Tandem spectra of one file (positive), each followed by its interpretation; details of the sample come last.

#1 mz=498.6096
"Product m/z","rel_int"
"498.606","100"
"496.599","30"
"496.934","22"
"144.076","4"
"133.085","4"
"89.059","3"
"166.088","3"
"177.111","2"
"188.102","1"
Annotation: Low-mass fragments fit 133.085 C6H13O3+, 89.059 C4H9O2+. Retention 4.3 min.

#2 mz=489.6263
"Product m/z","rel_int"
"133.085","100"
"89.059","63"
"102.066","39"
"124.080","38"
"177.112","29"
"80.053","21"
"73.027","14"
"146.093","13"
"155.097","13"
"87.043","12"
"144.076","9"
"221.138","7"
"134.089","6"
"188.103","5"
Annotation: Low-mass fragments fit 89.059 C4H9O2+, 87.043 C4H7O2+, 73.027 C3H5O2+. Retention 4.3 min.

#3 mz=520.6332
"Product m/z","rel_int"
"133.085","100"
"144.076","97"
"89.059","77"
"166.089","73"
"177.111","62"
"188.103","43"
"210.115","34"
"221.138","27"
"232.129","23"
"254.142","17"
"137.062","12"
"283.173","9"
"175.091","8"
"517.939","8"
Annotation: Low-mass fragments fit 89.059 C4H9O2+. Retention 4.3 min.

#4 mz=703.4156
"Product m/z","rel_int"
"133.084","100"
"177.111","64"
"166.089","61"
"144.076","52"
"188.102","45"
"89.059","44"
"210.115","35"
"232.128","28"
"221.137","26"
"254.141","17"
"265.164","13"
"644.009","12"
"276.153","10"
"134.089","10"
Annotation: Low-mass fragments fit 89.059 C4H9O2+. Retention 4.3 min.

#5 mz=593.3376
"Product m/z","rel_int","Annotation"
"344.179","100","C15H26N3O6+"
"343.172","91","C18H23N4O3+"
"470.275","50","C30H36N3O2+ loss of C3H9NO4"
"345.186","44","C15H27N3O6+•"
"593.345","33",""
"468.259","19","C30H34N3O2+ loss of C3H11NO4"
"469.266","18","C27H37N2O5+ loss of C6H8N2O"
"591.330","13",""
"471.278","12",""
"346.190","6",""
"466.243","5",""
"467.252","4",""
Annotation: Ion C33H45N4O6+, likely [M+H]+ of C33H44N4O6; structure open. Likely class: Tetrapyrroles and derivatives. A better scan would help confirm this. Retention 4.2 min.
Possible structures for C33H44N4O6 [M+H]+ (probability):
CCC1=C(C)C(=O)NC1CC1=NC(=Cc2[nH]c(CC3NC(=O)C(CC)C3C)c(C)c2CCC(=O)O)C(CCC(=O)O)=C1C (in silico) (0.10)
CCC=C(C)C(Cc1[nH]c(C=C2N=C(CC3NC(=O)C(C)=C3CC)C(C)=C2CCC(=O)O)c(CCC(=O)O)c1C)NC=O (0.03)
other (0.87)

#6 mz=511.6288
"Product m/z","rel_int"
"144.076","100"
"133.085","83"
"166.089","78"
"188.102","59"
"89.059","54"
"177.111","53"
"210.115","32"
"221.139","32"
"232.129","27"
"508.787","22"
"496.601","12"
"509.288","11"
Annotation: Low-mass fragments fit 133.085 C6H13O3+, 89.059 C4H9O2+. Retention 4.3 min.

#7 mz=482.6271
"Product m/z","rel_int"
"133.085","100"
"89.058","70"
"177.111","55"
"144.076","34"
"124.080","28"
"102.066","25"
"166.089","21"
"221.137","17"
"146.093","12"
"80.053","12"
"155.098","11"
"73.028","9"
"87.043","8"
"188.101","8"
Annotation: Low-mass fragments fit 89.058 C4H9O2+, 87.043 C4H7O2+, 73.028 C3H5O2+. Retention 4.3 min.

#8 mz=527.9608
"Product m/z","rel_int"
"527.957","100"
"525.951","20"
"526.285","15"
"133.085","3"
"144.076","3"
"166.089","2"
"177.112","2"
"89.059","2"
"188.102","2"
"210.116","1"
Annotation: Low-mass fragments fit 144.076 C5H10N3O2+, 133.085 C6H13O3+, 89.059 C4H9O2+. Retention 4.3 min.

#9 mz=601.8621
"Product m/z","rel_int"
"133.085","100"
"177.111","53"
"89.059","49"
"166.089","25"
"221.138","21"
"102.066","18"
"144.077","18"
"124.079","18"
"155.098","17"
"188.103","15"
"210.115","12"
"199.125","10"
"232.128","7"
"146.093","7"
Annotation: Low-mass fragments fit 133.085 C6H13O3+, 89.059 C4H9O2+. Retention 4.1 min.

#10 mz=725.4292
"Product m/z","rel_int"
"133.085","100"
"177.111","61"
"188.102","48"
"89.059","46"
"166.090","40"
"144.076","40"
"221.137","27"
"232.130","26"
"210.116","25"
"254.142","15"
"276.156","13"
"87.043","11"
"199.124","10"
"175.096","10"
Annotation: Low-mass fragments fit 89.059 C4H9O2+, 87.043 C4H7O2+. Retention 4.3 min.

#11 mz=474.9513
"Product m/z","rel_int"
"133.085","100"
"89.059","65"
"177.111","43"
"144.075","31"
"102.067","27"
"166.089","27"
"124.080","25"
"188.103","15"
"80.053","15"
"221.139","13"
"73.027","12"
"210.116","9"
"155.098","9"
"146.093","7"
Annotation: Low-mass fragments fit 144.075 C5H10N3O2+, 89.059 C4H9O2+, 73.027 C3H5O2+. Retention 4.3 min.

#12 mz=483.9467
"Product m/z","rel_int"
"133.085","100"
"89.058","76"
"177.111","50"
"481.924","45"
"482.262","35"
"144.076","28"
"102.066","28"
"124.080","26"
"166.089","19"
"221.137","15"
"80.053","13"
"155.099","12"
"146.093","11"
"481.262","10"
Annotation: Low-mass fragments fit 89.058 C4H9O2+. Retention 4.3 min.

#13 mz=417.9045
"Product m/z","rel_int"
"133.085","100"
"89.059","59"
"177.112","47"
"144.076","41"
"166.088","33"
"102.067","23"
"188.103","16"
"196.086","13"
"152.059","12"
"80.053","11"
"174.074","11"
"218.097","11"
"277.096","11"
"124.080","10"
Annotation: Low-mass fragments fit 89.059 C4H9O2+. Retention 4.1 min.

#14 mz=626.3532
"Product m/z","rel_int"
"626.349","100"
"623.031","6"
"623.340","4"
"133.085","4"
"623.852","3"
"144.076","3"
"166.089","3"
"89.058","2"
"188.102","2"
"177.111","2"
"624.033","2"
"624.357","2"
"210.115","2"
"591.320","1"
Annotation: Low-mass fragments fit 133.085 C6H13O3+, 89.058 C4H9O2+. Retention 4.1 min.

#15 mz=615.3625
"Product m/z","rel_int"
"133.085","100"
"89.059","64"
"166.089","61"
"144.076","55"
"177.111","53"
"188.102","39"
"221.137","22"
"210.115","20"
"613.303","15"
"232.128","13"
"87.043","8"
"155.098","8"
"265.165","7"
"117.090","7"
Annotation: Low-mass fragments fit 117.090 C6H13O2+, 89.059 C4H9O2+, 87.043 C4H7O2+. Retention 4.1 min.

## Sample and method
Organism or sample type: Homo sapiens
Instrument: maXis
Preparation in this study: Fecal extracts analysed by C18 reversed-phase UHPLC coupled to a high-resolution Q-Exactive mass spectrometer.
Material: feces
Clinical group: ulcerative colitis
Dataset: IBD Severity Part 2 Human Samples
MassIVE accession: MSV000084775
